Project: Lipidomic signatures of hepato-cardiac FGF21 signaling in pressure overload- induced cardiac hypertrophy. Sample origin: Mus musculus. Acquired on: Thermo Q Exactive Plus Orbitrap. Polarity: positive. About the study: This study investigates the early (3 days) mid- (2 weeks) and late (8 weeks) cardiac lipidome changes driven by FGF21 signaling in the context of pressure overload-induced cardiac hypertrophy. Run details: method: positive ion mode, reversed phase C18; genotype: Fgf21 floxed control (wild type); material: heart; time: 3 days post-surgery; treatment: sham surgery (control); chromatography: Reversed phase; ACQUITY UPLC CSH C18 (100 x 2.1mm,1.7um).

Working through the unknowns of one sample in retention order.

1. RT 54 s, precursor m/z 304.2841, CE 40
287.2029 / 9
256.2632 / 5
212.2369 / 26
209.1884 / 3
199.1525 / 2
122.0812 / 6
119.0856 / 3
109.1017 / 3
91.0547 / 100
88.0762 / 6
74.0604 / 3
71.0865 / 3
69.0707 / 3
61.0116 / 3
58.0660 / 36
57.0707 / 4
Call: Tentative formulas, best first: C17H38NO3+ 0.92. Assuming C17H38NO3+: fragments: 256.2632 C16H34NO+, 212.2369 C14H30N+, 122.0812 C4H12NO3+, 91.0547 C7H7+, 88.0762 C4H10NO+, 58.0660 C3H8N+. The spectrum may be mixed.

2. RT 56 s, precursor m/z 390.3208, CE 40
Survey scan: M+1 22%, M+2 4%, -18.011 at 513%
355.2866 / 28 = C21H39O4+ (H2O + NH3 lost)
336.4090 / 23
313.2109 / 34
306.0770 / 26
157.0316 / 27
105.0705 / 26 = C8H9+
102.1282 / 51 = C6H16N+
95.0856 / 22 = C7H11+
91.0543 / 24 = C7H7+
88.1126 / 100 = C5H14N+
86.0968 / 28 = C5H12N+
74.0971 / 26 = C4H12N+
58.0658 / 25 = C3H8N+
Call: Tentative composition C21H44NO5+. (p = 0.62)

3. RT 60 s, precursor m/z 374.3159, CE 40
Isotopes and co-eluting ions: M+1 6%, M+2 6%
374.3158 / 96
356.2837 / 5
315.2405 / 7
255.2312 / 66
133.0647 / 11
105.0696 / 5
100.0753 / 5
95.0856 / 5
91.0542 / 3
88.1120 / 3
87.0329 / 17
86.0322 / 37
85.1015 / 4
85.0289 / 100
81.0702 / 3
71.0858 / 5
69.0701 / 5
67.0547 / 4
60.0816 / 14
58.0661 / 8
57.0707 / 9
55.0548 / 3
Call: By mass alone: 105.0696 C8H9+, 95.0856 C7H11+, 85.0289 C4H5O2+, 71.0858 C5H11+, 69.0701 C5H9+, 60.0816 C3H10N+, 58.0661 C3H8N+, 57.0707 C4H9+.

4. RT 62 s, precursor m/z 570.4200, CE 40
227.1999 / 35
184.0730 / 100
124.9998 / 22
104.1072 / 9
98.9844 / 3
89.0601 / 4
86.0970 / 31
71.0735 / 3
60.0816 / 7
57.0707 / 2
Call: By mass alone: 104.1072 C5H14NO+, 86.0970 C5H12N+, 60.0816 C3H10N+. The spectrum may be mixed.

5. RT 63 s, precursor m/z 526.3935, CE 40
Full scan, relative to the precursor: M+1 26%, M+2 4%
385.2731 / 7
227.2000 / 100 = C14H27O2+
133.0856 / 4 = C6H13O3+
95.0859 / 2
89.0602 / 6 = C4H9O2+
81.0703 / 2
71.0861 / 2
67.0549 / 3
57.0707 / 6 = C4H9+
Call: [M+NH4]+ of C26H52O9; probably CCCCCCCCCCCC(=O)OCCOCCOCCOCCOCCOCCOCCO or a near isomer. Likely class: Fatty Acyls. (p = 0.74).
Ranked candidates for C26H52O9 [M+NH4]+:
  CCCCCCCCCCCC(=O)OCCOCCOCCOCCOCCOCCOCCO, p=0.74
  other, p=0.26

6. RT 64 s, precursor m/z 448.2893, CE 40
144.1014 / 5 = C7H14NO2+
133.1010 / 3
131.0857 / 2
121.1013 / 4 = C9H13+
119.0856 / 3
109.1014 / 3
107.0860 / 5 = C8H11+
105.0703 / 4 = C8H9+
95.0859 / 10 = C7H11+
93.0704 / 12 = C7H9+
91.0547 / 8 = C7H7+
85.0289 / 100 = C4H5O2+
84.0812 / 2
81.0704 / 14 = C6H9+
79.0548 / 10 = C6H7+
69.0706 / 5 = C5H9+
67.0550 / 17 = C5H7+
60.0816 / 20 = C3H10N+
57.0343 / 4
55.0551 / 6 = C4H7+
53.0394 / 3
Call: Tentative composition C22H42NO8+. (p = 0.54) The spectrum may be mixed.

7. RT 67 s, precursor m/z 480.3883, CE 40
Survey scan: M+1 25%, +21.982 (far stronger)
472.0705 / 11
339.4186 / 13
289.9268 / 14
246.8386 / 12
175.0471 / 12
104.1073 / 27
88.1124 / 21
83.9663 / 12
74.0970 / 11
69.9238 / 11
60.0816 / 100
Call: Tentative formulas, best first: C25H54NO7+ 0.68. By mass alone: 104.1073 C5H14NO+, 88.1124 C5H14N+, 74.0970 C4H12N+, 60.0816 C3H10N+.

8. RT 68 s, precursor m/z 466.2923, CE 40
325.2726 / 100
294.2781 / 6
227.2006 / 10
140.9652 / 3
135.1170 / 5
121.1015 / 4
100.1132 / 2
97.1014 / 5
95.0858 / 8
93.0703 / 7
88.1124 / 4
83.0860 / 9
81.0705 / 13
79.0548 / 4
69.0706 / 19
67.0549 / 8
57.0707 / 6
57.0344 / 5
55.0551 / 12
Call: The ion is C22H45NO7P+. The spectrum may be mixed.

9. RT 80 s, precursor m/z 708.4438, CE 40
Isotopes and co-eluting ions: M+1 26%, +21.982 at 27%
658.4051 / 10
487.8954 / 4
273.9593 / 4
184.0731 / 100 = C5H15NO4P+
125.0001 / 23 = C2H6O4P+
111.9059 / 4
104.1077 / 7 = C5H14NO+
98.9840 / 4 = H4O4P+
86.0970 / 28 = C5H12N+
60.0816 / 4 = C3H10N+
Call: Tentative composition C35H67NO11P+.

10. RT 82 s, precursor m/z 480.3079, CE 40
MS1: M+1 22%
462.2954 / 5
339.2883 / 100
308.2950 / 12 = C20H38NO+
206.1100 / 4
184.0730 / 16 = C5H15NO4P+
181.0261 / 5 = C5H10O5P+
155.0102 / 7 = C3H8O5P+
124.9999 / 21 = C2H6O4P+
104.1074 / 30 = C5H14NO+
98.9847 / 10 = H4O4P+
97.1014 / 5 = C7H13+
95.0859 / 10 = C7H11+
86.0969 / 31 = C5H12N+
83.0860 / 8 = C6H11+
81.0705 / 8 = C6H9+
71.0738 / 5
69.0707 / 17 = C5H9+
67.0550 / 11 = C5H7+
62.0609 / 21 = C2H8NO+
60.0816 / 10 = C3H10N+
57.0707 / 4 = C4H9+
55.0551 / 10 = C4H7+
Call: The ion is C23H47NO7P+. Likely class: Glycerophospholipids. (p = 0.99)

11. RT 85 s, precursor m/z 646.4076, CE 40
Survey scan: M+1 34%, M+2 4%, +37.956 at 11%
646.4048 / 15 = precursor
302.2870 / 4
184.0731 / 100 = C5H15NO4P+
125.0000 / 24 = C2H6O4P+
104.1072 / 5 = C5H14NO+
98.9843 / 5 = H4O4P+
95.0002 / 4
88.1119 / 5 = C5H14N+
86.0970 / 41 = C5H12N+
71.0737 / 5
60.0815 / 8 = C3H10N+
53.9290 / 4
51.9052 / 4
Call: Tentative composition C33H61NO9P+.

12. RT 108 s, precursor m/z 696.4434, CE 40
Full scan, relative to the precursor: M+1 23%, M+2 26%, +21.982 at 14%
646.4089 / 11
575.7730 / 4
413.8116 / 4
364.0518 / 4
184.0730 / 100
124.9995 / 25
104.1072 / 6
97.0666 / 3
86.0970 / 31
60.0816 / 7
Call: Tentative formulas, best first: C34H67NO11P+ 0.55. If right, neutral C34H66NO11P, [M+H]+. Assuming C34H67NO11P+: peaks explained: 646.4089 C33H61NO9P+, 184.0730 C5H15NO4P+, 124.9995 C2H6O4P+, 104.1072 C5H14NO+, 86.0970 C5H12N+, 60.0816 C3H10N+.

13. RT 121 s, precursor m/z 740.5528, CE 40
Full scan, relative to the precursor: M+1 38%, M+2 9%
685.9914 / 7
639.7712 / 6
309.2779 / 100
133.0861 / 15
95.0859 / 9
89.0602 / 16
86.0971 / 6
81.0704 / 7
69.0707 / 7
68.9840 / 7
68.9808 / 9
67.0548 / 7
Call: Likely formula C38H74O12 ([M+NH4]+, ion C38H78NO12+).

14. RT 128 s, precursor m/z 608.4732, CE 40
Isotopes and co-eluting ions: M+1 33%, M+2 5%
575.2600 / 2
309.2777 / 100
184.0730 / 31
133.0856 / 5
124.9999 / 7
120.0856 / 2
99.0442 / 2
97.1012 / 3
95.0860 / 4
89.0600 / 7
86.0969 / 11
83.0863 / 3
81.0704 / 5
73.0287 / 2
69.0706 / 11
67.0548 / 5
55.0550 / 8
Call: By mass alone: 89.0600 C4H9O2+, 86.0969 C5H12N+, 81.0704 C6H9+, 69.0706 C5H9+, 55.0550 C4H7+.

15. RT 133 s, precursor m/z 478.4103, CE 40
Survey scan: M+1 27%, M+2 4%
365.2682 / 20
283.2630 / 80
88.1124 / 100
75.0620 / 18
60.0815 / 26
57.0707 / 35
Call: Tentative formulas, best first: C26H56NO6+ 0.33. By mass alone: 88.1124 C5H14N+, 60.0815 C3H10N+, 57.0707 C4H9+.
